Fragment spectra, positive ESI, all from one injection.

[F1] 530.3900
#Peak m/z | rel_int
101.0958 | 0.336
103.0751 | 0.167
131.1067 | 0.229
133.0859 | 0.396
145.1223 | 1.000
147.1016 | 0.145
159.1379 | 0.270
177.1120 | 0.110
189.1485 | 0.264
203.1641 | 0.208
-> Candidate ion formulas, none certain: C29H56NO5S+ (score 0.13, explains 100%). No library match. Retention 3.3 min.

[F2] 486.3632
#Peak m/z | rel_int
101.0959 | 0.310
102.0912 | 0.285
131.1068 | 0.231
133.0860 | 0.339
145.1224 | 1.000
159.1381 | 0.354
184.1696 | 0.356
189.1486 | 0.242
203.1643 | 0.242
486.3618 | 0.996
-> Candidate ion formulas, none certain: C27H52NO4S+ (score 0.16, explains 89%). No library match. Retention 3.4 min.

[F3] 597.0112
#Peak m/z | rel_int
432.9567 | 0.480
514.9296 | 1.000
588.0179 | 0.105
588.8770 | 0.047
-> Likely salt cluster ion: C14H21O14Na8+. This scan alone may not settle the call. Confidence 0.92. Retention 2.5 min.

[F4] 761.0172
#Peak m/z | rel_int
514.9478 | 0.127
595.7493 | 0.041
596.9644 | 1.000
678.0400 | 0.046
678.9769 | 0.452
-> Likely salt cluster ion: C18H27O18Na10+. This scan alone may not settle the call. Confidence 0.84. Retention 2.8 min.

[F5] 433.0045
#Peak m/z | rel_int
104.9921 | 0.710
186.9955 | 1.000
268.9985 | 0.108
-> Likely salt cluster ion: C10H15O10Na6+. Confidence 0.87. Retention 2.7 min.

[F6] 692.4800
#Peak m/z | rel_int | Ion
101.0595 | 0.136 | C5H9O2+
103.0752 | 0.311 | C5H11O2+
129.0910 | 0.057 | C7H13O2+
131.0703 | 0.057 | C6H11O3+
133.0860 | 1.000 | C6H13O3+
147.1017 | 0.490 | C7H15O3+
161.1172 | 0.079 | C8H17O3+
177.1121 | 0.190 | C8H17O4+
191.1280 | 0.179 | C9H19O4+
205.1434 | 0.077 | C10H21O4+
-> Ion C32H70NO14+, likely [M+NH4]+ of C32H66O14; structure open. Class: Organooxygen compounds. Confidence 0.75. Retention 2.8 min.

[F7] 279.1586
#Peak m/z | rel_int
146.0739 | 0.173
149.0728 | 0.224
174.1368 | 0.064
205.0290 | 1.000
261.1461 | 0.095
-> The ion is C16H23O4+. This scan alone may not settle the call. Much of the strong signal is not assigned to this ion. Retention 3.2 min.

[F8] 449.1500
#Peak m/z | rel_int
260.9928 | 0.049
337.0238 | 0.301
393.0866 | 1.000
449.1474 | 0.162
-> Precursor loses C4H8 to 393.0866. Candidate ion formulas, none certain: C20H25N4O6S+ (score 0.16, explains 100%). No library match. Retention 3.2 min.

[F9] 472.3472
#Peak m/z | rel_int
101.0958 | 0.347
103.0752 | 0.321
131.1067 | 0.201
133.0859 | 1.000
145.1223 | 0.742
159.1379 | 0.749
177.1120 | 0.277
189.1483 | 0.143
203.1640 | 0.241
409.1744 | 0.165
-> Formula: undetermined. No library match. Retention 3.3 min.

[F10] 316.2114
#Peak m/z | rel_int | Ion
102.0912 | 0.174 | C5H12NO+
123.1169 | 0.051 | C9H15+
159.0652 | 0.018 | C7H11O4+
176.0918 | 0.093 | C7H14NO4+
184.1696 | 0.013 | C11H22NO+
216.1232 | 0.304 | C10H18NO4+
316.2119 | 1.000 | C16H30NO5+ precursor
-> [M+H]+ of C16H29NO5; best candidate, uncertain: COC(=O)CCC(=O)OCCN1C(C)(C)CC(O)CC1(C)C. Confidence 0.63. Retention 3.1 min.
Candidates for C16H29NO5 [M+H]+, with the chance of each: COC(=O)CCC(=O)OCCN1C(C)(C)CC(O)CC1(C)C, p=0.63; C=C(CC(=O)OC)OOCCN1C(C)(C)CC(O)CC1(C)C, p=0.06; COC(=O)CCC(=O)OCCN1C(C)(C)CCC(O)C1(C)C, p=0.03; something else, p=0.28

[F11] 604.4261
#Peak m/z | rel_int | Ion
101.0595 | 0.276 | C5H9O2+
103.0752 | 0.721 | C5H11O2+
117.0909 | 0.087 | C6H13O2+
129.0910 | 0.073 | C7H13O2+
133.0859 | 1.000 | C6H13O3+
147.1016 | 0.835 | C7H15O3+
161.1172 | 0.149 | C8H17O3+
177.1121 | 0.114 | C8H17O4+
191.1278 | 0.211 | C9H19O4+
205.1435 | 0.114 | C10H21O4+
-> Ion C28H62NO12+, likely [M+NH4]+ of C28H58O12; structure open. Class: Organooxygen compounds. Confidence 0.89. Retention 2.8 min.

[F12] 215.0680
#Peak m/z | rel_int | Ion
97.0047 | 1.000 | CH6O3P+
101.0597 | 0.250 | C5H9O2+
119.0703 | 0.392 | C5H11O3+ (CH5O3P lost)
137.0805 | 0.075 | 
215.0686 | 0.130 | C6H16O6P+ precursor
-> Ion formula probably C6H16O6P+. Class: Organic phosphonic acids and derivatives. Confidence 0.68. Retention 2.5 min.

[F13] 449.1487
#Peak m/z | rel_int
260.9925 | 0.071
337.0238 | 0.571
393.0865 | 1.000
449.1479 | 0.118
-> Precursor loses C4H8 to 393.0865. Candidate ion formulas, none certain: C21H26N2O7P+ (score 0.10, explains 100%). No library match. Retention 2.9 min.

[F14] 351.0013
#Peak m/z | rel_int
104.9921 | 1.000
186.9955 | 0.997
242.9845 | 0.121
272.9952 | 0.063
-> Likely salt cluster ion: C8H12O8Na5+. Confidence 0.97. Retention 2.7 min.

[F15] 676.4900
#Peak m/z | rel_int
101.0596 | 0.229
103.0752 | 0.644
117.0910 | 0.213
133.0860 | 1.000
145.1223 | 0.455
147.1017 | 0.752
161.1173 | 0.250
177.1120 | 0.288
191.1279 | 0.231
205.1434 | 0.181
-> Candidate ion formulas, none certain: C36H71NO8P+ (score 0.49, explains 100%). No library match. Retention 3.2 min.

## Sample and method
Instrument: LTQ Velos ETD
Run type: pooled QC
Method: LC-MS/MS lipidomics, positive mode
Title: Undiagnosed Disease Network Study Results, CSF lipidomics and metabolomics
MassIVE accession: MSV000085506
